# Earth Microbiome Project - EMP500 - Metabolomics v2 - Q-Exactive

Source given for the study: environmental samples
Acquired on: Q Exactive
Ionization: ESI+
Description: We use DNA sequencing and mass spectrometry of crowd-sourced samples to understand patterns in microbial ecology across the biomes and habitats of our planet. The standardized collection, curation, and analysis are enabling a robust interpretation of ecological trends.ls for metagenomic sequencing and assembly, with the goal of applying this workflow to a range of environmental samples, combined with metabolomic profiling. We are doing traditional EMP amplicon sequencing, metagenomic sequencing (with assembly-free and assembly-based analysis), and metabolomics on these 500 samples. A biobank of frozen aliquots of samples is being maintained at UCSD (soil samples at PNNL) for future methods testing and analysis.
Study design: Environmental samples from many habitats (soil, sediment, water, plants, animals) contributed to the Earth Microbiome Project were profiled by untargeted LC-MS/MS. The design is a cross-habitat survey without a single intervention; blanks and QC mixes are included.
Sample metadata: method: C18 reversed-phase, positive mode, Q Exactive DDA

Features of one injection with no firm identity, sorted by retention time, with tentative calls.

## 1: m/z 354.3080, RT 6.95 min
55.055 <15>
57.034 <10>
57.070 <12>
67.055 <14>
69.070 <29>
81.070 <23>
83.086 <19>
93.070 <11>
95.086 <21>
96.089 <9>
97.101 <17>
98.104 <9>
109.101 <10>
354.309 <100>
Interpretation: Probably MG 19:1, C22H42O4, as [M+H-H2O]+. What was isolated is the M+1 isotope of that ion. Confidence 0.74.

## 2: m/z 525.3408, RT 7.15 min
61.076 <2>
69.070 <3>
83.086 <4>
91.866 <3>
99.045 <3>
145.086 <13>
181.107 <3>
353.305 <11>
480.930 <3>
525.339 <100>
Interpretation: Fragments with one fitting formula: 145.086 C7H13O3+, 83.086 C6H11+, 69.070 C5H9+, 61.076 C2H9N2+. Tentative formulas, best first: C25H45N6O6+ (score 0.12, explains 73%).

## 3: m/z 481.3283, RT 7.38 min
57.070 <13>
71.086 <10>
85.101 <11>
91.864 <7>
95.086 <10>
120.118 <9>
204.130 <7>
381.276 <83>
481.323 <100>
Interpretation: Fragments with one fitting formula: 95.086 C7H11+, 85.101 C6H13+, 71.086 C5H11+, 57.070 C4H9+. Tentative formulas, best first: C24H50O7P+ (score 0.38, explains 73%); C26H45N2O6+ (score 0.12, explains 73%).

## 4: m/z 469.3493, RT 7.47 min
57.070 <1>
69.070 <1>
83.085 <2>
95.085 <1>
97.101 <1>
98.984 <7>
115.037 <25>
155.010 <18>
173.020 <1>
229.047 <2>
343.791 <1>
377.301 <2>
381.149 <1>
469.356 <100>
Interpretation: Fragments with one fitting formula: 97.101 C7H13+, 95.085 C7H11+, 83.085 C6H11+. Tentative formulas, best first: C25H50NaO6+ (score 0.09, explains 79%).

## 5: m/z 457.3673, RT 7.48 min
81.070 <35> (C6H9+)
95.086 <48> (C7H11+)
107.086 <43> (C8H11+)
109.101 <38> (C8H13+)
121.101 <45>
134.982 <65>
135.117 <32>
147.116 <24> (C11H15+)
163.148 <30> (C12H19+)
173.132 <49> (C13H17+)
191.008 <100>
237.149 <88> (C14H21O3+)
363.287 <53>
457.369 <53> (C30H49O3+ precursor)
Interpretation: C30H49O3+; most likely C30H48O3 as [M+H]+. No structure assigned. Confidence 0.79.
Structure candidates for C30H48O3 [M+H]+, most likely first: Beta-Boswellic acid, CC1CCC2(C)CCC3(C)C(=CCC4C5(C)CCC(O)C(C)(C(=O)O)C5CCC43C)C2C1C (12%); CC(C)CCCC(C)C1CCC2(C)C3C(=O)CC4C(C)(C)C(=O)CCC4(C)C3C(=O)CC12C (7%); C=C(CCC(C)C1CCC2(C)C3=C(C(O)CC12C)C1(C)CCC(O)C(C)C1CC3=O)C(C)C (4%); other (77%)

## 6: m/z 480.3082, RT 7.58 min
65.068 <3>
81.070 <5> (C6H9+)
91.869 <4>
175.036 <24> (C8H8NaO3+)
216.950 <4>
264.000 <4>
291.881 <4>
297.683 <3>
306.278 <8> (C18H37NNaO+)
328.262 <20> (C20H35NNaO+)
342.373 <4>
448.229 <6>
480.309 <100> (C28H43NNaO4+ precursor)
Interpretation: Ion formula probably C28H43NNaO4+. Another ion of the same compound would help confirm this. Confidence 0.53.

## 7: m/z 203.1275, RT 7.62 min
55.055 <25> (C4H7+)
81.070 <11> (C6H9+)
83.086 <23> (C6H11+)
93.070 <13> (C7H9+)
95.086 <13> (C7H11+)
97.101 <93> (C7H13+)
105.070 <13> (C8H9+)
107.086 <32> (C8H11+)
125.096 <100> (C8H13O+)
133.101 <16>
135.081 <21> (C9H11O+)
147.117 <13>
153.091 <12> (C9H13O2+)
203.128 <19> (C10H19O4+ precursor)
Interpretation: Tentatively COC(=O)CCCCCCCC(=O)O or a related isomer (C10H18O4, [M+H]+). Confidence 0.51.
Structure candidates for C10H18O4 [M+H]+, most likely first: COC(=O)CCCCCCCC(=O)O (46%); Sebacic acid, O=C(O)CCCCCCCCC(=O)O (9%); other (45%)

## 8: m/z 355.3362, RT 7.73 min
81.070 <29> (C6H9+)
83.086 <14> (C6H11+)
95.086 <36> (C7H11+)
107.086 <14> (C8H11+)
109.101 <31> (C8H13+)
121.101 <17>
123.117 <15> (C9H15+)
135.117 <24>
147.117 <16> (C11H15+)
149.133 <15> (C11H17+)
161.132 <17> (C12H17+)
163.148 <15> (C12H19+)
189.163 <13> (C14H21+)
355.336 <100> (C26H43+ precursor)
Interpretation: Ion formula probably C26H43+. Confidence 0.50.

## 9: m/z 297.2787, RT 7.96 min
57.070 <65> (C4H9+)
69.070 <100> (C5H9+)
71.086 <48> (C5H11+)
81.070 <84> (C6H9+)
83.086 <98> (C6H11+)
95.085 <86> (C7H11+)
97.101 <89> (C7H13+)
107.085 <50> (C8H11+)
109.101 <54> (C8H13+)
121.101 <75>
135.117 <80>
149.132 <58> (C11H17+)
247.242 <73> (C18H31+)
265.253 <53> (C18H33O+)
Interpretation: Tentatively the lipid FA 18:1 methyl ester (C19H36O2, [M+H]+). Confidence 0.65.

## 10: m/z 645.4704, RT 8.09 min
66.989 <4>
178.150 <5>
193.091 <5>
301.214 <13> (C18H30NaO2+)
349.235 <100> (C19H34NaO4+)
390.049 <6>
390.882 <6>
593.826 <5>
645.469 <38> (C37H66NaO7+ precursor)
Interpretation: Ion formula probably C37H66NaO7+. Confidence 0.62.
Structure candidates for C37H66O7 [M+Na]+, most likely first: Bullatacin, CCCCCCCCCCC(O)C1CCC(C2CCC(C(O)CCCCCCCCCCC(O)CC3=CC(C)OC3=O)O2)O1 (28%); other (72%)

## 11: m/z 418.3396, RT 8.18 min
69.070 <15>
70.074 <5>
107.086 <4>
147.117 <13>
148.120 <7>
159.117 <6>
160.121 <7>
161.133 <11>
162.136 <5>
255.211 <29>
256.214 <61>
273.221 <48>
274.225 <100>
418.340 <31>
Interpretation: Ion formula C27H45O3+; adduct and structure open. What was isolated is the M+1 isotope of that ion.

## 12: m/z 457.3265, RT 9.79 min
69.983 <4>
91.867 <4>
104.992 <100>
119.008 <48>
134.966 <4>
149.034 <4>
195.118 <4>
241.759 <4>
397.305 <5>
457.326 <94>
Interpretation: Tentative formulas, best first: C26H50O2PS+ (score 0.08, explains 68%).

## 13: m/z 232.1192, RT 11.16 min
83.060 <27> (C4H7N2+)
107.060 <7> (C6H7N2+)
148.087 <11> (C8H10N3+)
150.066 <100> (C7H8N3O+)
191.029 <9>
232.120 <24> (C11H14N5O+ precursor)
Interpretation: Ion formula probably C11H14N5O+. The call may need more than this one scan. Confidence 0.70.

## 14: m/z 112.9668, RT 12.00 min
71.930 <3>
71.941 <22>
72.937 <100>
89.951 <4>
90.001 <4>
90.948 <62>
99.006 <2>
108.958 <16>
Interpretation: Reads as inorganic or metal-containing ion. Confidence 0.80.
